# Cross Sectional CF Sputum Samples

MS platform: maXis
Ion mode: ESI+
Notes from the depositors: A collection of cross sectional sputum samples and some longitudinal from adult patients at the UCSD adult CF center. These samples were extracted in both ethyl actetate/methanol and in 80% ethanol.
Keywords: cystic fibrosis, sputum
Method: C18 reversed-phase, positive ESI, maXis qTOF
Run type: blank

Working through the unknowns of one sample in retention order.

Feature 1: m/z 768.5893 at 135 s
184.073 100
768.578 13
709.515 7 C41H74O7P+
185.074 6
146.983 6
124.998 6
766.575 5
128.115 4
Assignment: The ion is C44H83NO7P+. Class: Glycerophospholipids.

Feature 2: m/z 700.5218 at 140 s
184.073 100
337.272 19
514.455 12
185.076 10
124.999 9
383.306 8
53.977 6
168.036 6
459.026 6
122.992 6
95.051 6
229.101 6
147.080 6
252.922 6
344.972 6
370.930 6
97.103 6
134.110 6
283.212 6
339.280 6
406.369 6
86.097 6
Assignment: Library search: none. No confident formula. Low-mass fragments fit 86.097 C5H12N+.

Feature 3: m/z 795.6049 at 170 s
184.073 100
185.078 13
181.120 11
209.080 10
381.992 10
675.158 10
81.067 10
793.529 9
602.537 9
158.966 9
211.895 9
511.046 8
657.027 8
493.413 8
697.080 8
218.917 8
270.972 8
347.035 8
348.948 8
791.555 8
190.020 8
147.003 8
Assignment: Tentatively the lipid PC O-38:5 (C46H84NO7P, [M+H]+). The selected precursor is its M+1 isotope peak.

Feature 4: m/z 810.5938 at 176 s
184.072 100
164.992 19
625.520 13
467.253 12 C25H40O6P+
110.017 11
542.335 11 C29H51O7P+•
200.118 11
322.046 11
524.968 11
403.696 11
294.114 11 C18H16NO3+
337.287 10
808.569 10
461.261 10
626.533 10
104.110 10
308.297 10 C20H38NO+
513.102 10
207.996 9
452.732 9
260.952 9
185.067 9
Assignment: Tentatively the lipid PC 38:4 (C46H84NO8P, [M+H]+). This scan alone may not settle the call.

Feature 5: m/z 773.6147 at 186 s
184.072 100
185.075 17
216.922 11
360.768 9
342.764 9
89.057 9
245.109 9
186.087 9
405.733 9
222.880 8
508.713 8
140.068 8
164.007 8
513.742 8
202.986 8 C5H4N2O5P+
113.132 8 C8H17+
125.000 8 C2H6O4P+
339.284 8
524.969 8
96.921 7
188.110 7
313.006 7
Assignment: Tentative composition C43H86N2O7P+.
